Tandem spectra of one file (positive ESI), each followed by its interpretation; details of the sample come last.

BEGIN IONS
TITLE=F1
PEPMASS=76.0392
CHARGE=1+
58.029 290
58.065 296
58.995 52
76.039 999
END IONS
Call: Ion C2H6NO2+, likely [M+H]+ of C2H5NO2; structure open. It comes off at 422 s.

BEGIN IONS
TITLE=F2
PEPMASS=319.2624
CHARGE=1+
55.054 112 C4H7+
67.054 357 C5H7+
69.070 134 C5H9+
79.054 269 C6H7+
81.070 360 C6H9+
83.085 76 C6H11+
91.054 221 C7H7+
93.070 433 C7H9+
95.085 290 C7H11+
105.070 231 C8H9+
107.085 237 C8H11+
109.101 100 C8H13+
117.069 79 C9H9+
119.085 254 C9H11+
121.101 361 C9H13+
131.085 111 C10H11+
133.101 182 C10H13+
135.080 73 C9H11O+
135.116 161 C10H15+
145.101 61 C11H13+
147.116 163 C11H15+
149.096 66 C10H13O+
161.132 100 C12H17+
163.148 62 C12H19+
171.117 81 C13H15+
175.111 65 C12H15O+
175.148 72 C13H19+
177.163 74 C13H21+
185.132 81
203.143 59 C14H19O+
203.179 96 C15H23+
235.169 98 C15H23O2+
245.226 121 C18H29+
269.226 172 C20H29+
287.237 240 C20H31O+
319.262 999 C21H35O2+ precursor
END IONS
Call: Tentatively the lipid FA 20:3;O methyl ester (C21H36O3, [M+H-H2O]+). It comes off at 421 s.

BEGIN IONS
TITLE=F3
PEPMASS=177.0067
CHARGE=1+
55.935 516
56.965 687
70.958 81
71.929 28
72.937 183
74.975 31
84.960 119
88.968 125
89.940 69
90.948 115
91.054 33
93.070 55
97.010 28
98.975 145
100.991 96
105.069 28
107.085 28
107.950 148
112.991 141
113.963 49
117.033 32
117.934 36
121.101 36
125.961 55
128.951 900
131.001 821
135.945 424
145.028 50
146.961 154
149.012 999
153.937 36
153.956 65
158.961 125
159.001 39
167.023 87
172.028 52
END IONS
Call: Likely inorganic or metal-containing ion. It comes off at 422 s.

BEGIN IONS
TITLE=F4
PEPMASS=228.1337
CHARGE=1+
55.054 112 C4H7+
55.935 172
57.070 159 C4H9+
69.070 313 C5H9+
70.065 434 C4H8N+
70.958 105
71.085 96 C5H11+
72.081 799 C4H10N+
72.937 309
81.070 160 C6H9+
84.044 590 C4H6NO+
84.081 443 C5H10N+
86.096 548 C5H12N+
87.100 95
95.085 95 C7H11+
98.060 99 C5H8NO+
99.055 127 C4H7N2O+
105.070 119 C8H9+
112.050 797 C4H6N3O+
113.107 126 C6H13N2+
113.964 543
114.055 100
115.050 98 C4H7N2O2+
128.950 272
141.102 265 C7H13N2O+
153.986 129
163.940 287
169.096 158 C8H13N2O2+
171.091 111
181.992 999
182.096 167
182.117 377
183.112 993 C9H15N2O2+
186.956 155
205.028 134
211.107 695 C10H15N2O3+
END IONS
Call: The ion is C10H18N3O3+. Class: Carboxylic acids and derivatives. It comes off at 418 s.
Chance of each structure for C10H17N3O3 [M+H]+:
  0.10 Cordycedipeptide A, CCC(C)C1NC(=O)C(CC(N)=O)NC1=O
  0.09 CC(C)C1NC(=O)C(CCC(N)=O)NC1=O (in silico)
  0.07 CC(C)CC1NC(=O)C(CC(N)=O)NC1=O
  0.74 other

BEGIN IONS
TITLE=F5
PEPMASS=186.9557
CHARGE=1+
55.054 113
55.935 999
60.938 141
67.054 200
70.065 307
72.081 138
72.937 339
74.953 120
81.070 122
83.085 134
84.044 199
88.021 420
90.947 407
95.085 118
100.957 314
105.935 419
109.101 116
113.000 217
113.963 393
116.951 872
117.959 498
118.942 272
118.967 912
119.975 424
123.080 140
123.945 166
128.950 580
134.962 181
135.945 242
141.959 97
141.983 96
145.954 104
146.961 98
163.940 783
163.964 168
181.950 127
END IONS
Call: Likely inorganic or metal-containing ion. It comes off at 416 s.

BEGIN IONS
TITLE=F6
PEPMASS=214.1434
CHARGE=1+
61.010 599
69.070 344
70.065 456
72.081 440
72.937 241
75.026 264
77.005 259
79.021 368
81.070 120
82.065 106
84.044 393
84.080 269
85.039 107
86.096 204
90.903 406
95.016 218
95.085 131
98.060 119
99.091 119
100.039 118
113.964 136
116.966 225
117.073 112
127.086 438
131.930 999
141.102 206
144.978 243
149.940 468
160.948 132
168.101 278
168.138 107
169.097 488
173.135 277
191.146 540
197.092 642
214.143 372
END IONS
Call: Ion formula probably C11H20NO3+. Another ion of the same compound would help confirm this. Some main peaks are unassigned, so the spectrum may be mixed. It comes off at 419 s.

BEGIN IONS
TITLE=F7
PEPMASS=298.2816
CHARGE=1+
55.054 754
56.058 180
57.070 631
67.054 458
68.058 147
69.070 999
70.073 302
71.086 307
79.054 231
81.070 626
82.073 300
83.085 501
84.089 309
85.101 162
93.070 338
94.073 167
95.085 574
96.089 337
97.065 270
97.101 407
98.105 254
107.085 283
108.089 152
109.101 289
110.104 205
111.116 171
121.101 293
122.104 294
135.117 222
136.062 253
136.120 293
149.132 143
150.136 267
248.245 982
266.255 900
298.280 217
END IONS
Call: Tentatively the lipid FA 18:1 methyl ester (C19H36O2, [M+H]+). What was isolated is the M+1 isotope of that ion. It comes off at 423 s.

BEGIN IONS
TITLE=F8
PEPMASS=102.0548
56.050 372 C3H6N+
56.965 858
57.034 146 C3H5O+
57.045 22
57.070 253
58.065 33
60.045 403 C2H6NO+
60.987 55
61.007 25
67.054 32
70.013 260
72.081 36
74.024 161 C2H4NO2+
74.060 139 C3H8NO+
78.997 140
79.018 361
84.044 207 C4H6NO+
84.081 103
85.028 999 C4H5O2+
85.065 55
88.023 84
97.007 178
102.055 373 C4H8NO2+ precursor
END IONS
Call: Ion formula probably C4H8NO2+. It comes off at 422 s.
Chance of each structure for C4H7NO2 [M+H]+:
  0.08 Homoserine lactone, NC1CCOC1=O
  0.04 Acetoacetamide, CC(=O)CC(N)=O
  0.88 other

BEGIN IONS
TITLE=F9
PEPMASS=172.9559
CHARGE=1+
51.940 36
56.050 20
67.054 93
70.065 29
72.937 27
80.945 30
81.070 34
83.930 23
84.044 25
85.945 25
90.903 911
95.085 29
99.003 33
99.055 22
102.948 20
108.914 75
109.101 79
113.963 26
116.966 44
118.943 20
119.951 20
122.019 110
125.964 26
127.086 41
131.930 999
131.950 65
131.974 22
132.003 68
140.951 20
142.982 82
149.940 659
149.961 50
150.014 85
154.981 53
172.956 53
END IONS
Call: Likely inorganic or metal-containing ion. It comes off at 420 s.

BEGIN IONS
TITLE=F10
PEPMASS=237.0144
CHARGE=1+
55.054 39
55.935 38
57.070 22
61.011 538 C2H5S+
67.054 42
69.070 40
81.070 30
83.085 23
86.006 219 C3H4NS+
93.070 41
95.085 51
107.085 25
109.101 24
113.963 24
115.964 26
120.081 20
121.101 29
135.116 25
152.016 505 C7H6NOS+
164.016 38 C8H6NOS+
177.011 735 C8H5N2OS+
183.912 37
191.027 118 C9H7N2OS+
193.972 149
195.930 24
196.006 21
213.922 56
213.940 36
219.210 33
237.015 999 C10H9N2OS2+ precursor
END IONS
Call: [M+H]+ of C10H8N2OS2; best candidate, uncertain: 2-(4,5-dihydro-1,3-thiazol-2-yl)-1,3-benzothiazol-6-ol, Oc1ccc2nc(C3=NCCS3)sc2c1. Class: Benzothiazoles. It comes off at 414 s.
Chance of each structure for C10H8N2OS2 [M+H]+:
  0.52 2-(4,5-dihydro-1,3-thiazol-2-yl)-1,3-benzothiazol-6-ol, Oc1ccc2nc(C3=NCCS3)sc2c1
  0.04 2-(4,5-dihydro-1,3-thiazol-2-yl)-1,2-benzothiazol-3-one, O=c1c2ccccc2sn1C1=NCCS1
  0.04 2-(4,5-dihydro-1,3-thiazol-2-yl)-1,3-benzothiazol-4-ol, Oc1cccc2sc(C3=NCCS3)nc12
  0.40 other

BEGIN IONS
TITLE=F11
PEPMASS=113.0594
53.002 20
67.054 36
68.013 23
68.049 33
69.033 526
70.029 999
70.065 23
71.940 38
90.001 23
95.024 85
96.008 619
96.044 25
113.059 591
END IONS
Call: The ion is C6H9O2+. It comes off at 417 s.

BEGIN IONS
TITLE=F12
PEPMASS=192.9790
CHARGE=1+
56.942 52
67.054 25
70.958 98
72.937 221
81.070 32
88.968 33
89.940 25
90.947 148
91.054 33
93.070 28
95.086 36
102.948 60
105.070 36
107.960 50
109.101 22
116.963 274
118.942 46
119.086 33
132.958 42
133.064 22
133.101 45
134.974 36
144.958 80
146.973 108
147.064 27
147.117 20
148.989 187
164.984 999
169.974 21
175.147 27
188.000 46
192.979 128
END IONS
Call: Reads as iron adduct ion (FeC4H9O5+). It comes off at 418 s.

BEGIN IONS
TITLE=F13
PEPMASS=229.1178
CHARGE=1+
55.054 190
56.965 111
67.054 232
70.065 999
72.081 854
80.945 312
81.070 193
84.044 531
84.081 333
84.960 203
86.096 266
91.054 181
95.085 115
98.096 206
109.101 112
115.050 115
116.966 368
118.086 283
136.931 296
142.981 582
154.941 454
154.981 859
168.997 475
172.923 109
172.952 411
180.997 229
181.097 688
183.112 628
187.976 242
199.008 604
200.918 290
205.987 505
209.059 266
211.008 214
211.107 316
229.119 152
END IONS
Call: The ion is C10H17N2O4+. A better scan would help confirm this. It comes off at 415 s.

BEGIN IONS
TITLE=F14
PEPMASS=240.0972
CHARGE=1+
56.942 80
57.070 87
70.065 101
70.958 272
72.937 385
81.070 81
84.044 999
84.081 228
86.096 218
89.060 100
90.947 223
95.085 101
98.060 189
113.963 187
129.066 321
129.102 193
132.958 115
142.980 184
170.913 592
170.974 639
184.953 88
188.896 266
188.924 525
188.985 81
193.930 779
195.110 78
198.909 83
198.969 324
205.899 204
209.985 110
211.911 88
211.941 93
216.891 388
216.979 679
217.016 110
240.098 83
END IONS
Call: Ion formula probably C10H14N3O4+. This spectrum alone may not be enough to confirm it. Some main peaks are unassigned, so the spectrum may be mixed. It comes off at 415 s.

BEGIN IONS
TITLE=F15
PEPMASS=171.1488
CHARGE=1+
55.054 393 C4H7+
69.070 155 C5H9+
70.065 62 C4H8N+
72.044 999 C3H6NO+
72.081 458 C4H10N+
72.937 69
79.054 61 C6H7+
80.945 70
81.070 63 C6H9+
83.085 317 C6H11+
84.044 162 C4H6NO+
86.060 62 C4H8NO+
86.096 278 C5H12N+
88.908 121
88.952 128
89.071 778 C3H9N2O+
93.070 58 C7H9+
97.007 57
97.065 80 C6H9O+
97.101 75 C7H13+
98.096 204 C6H12N+
100.076 85 C5H10NO+
107.085 58 C8H11+
114.091 50 C6H12NO+
116.966 203
125.096 51 C8H13O+
126.055 72
126.091 183 C7H12NO+
129.934 106
130.008 56
141.970 63
142.982 201
143.118 143 C7H15N2O+
147.945 66
147.968 133
171.149 936 C9H19N2O+ precursor
END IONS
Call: Ion C9H19N2O+, likely [M+H]+ of C9H18N2O; structure open. It comes off at 422 s.
Chance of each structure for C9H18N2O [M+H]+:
  0.20 3-Cyclohexyl-1,1-dimethylurea, CN(C)C(=O)NC1CCCCC1
  0.80 other

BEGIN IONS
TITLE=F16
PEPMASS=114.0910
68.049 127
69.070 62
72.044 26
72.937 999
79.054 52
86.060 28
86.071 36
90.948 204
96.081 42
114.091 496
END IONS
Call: Ion formula probably C6H12NO+. Possibly formed in the source. It comes off at 418 s.

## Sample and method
Source: Mus musculus
Acquired on: Q Exactive
Method: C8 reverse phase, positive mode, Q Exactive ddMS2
Distance from anus: 10 cm
Material: small intestine tissue
Time: 12 days post infection
Setting: ileum
Treatment: Trypanosoma cruzi infection
Health: Chagas disease
Project: Mice GIMap Small-Intestine Positive
Accession: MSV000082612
